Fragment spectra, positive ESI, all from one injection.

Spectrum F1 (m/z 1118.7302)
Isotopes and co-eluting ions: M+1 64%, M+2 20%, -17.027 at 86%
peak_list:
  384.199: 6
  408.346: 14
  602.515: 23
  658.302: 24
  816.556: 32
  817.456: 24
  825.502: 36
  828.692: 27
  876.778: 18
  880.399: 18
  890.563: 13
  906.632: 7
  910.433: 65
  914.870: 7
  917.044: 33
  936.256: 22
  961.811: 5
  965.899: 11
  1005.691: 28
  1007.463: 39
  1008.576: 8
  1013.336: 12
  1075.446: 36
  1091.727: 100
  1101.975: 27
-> Best ion formula, uncertain: C60H96N9O11+. This ion alone may not settle the call. Much of the strong signal is not assigned to this ion. RT = 45.3 min Collision energy 35.

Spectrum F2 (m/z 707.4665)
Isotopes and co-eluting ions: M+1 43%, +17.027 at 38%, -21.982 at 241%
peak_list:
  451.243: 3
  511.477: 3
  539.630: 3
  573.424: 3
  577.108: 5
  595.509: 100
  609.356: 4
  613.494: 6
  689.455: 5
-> Best ion formula, uncertain: C38H69NaO8P+. This ion alone may not settle the call. Much of the strong signal is not assigned to this ion. RT = 45.4 min Collision energy 35.

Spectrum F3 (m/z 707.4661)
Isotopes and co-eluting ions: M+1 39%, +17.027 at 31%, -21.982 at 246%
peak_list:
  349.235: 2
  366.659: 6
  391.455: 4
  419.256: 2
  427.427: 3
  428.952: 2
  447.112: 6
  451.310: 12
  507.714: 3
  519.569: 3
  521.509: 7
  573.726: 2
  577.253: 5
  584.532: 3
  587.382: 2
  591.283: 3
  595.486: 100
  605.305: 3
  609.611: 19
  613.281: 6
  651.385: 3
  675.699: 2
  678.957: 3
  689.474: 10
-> A weak lead: PA 35:3, C38H69O8P, [M+Na]+. This ion alone may not settle the call. Estimated probability 0.69. RT = 45.3 min Collision energy 35.

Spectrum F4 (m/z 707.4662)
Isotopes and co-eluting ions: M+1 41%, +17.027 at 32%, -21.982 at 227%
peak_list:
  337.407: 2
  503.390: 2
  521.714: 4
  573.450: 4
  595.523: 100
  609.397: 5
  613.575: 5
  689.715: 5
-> Best ion formula, uncertain: C38H69NaO8P+. This ion alone may not settle the call. Much of the strong signal is not assigned to this ion. RT = 45.4 min Collision energy 35.

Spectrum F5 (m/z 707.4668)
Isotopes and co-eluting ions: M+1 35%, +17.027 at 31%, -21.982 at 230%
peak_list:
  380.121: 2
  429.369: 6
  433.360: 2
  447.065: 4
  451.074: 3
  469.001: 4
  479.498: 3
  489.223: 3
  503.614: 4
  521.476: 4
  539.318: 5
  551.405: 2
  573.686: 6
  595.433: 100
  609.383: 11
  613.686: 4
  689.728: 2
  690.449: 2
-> A weak lead: PA 35:3, C38H69O8P, [M+Na]+. This ion alone may not settle the call. Estimated probability 0.66. RT = 45.3 min Collision energy 35.
Fragment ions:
  539.318 C29H48O7P+ loss of C9H21NaO

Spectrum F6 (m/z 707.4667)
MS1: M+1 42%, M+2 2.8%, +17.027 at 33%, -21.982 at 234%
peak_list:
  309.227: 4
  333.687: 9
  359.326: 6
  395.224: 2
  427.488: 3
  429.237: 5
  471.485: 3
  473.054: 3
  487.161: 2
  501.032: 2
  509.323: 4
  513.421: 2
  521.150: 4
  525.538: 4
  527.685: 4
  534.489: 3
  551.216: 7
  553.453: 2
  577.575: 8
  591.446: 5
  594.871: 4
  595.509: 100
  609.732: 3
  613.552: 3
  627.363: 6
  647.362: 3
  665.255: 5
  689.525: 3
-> Best ion formula, uncertain: C38H69NaO8P+. This ion alone may not settle the call. Much of the strong signal is not assigned to this ion. RT = 45.2 min Collision energy 35.

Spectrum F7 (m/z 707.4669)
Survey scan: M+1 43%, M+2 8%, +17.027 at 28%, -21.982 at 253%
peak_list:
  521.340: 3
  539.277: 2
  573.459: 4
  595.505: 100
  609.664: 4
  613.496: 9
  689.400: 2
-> Best ion formula, uncertain: C38H69NaO8P+. This ion alone may not settle the call. Much of the strong signal is not assigned to this ion. RT = 45.3 min Collision energy 35.

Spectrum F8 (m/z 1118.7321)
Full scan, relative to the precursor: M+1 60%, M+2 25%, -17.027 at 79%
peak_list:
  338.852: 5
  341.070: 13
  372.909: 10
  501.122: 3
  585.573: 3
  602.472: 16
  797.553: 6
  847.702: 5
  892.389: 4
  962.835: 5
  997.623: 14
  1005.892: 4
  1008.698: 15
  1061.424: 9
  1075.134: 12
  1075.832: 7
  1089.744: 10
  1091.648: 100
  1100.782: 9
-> Best ion formula, uncertain: C60H96N9O11+. This ion alone may not settle the call. Much of the strong signal is not assigned to this ion. RT = 45.2 min Collision energy 35.

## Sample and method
Source given for the study: Brassica oleracea var. capitata
Mass spectrometer: LTQ-FT (Thermo Fisher Scientific)
Sample: tissue: leaf; cultivar: K7-705; organism: Brassica oleracea var. capitata
Dataset: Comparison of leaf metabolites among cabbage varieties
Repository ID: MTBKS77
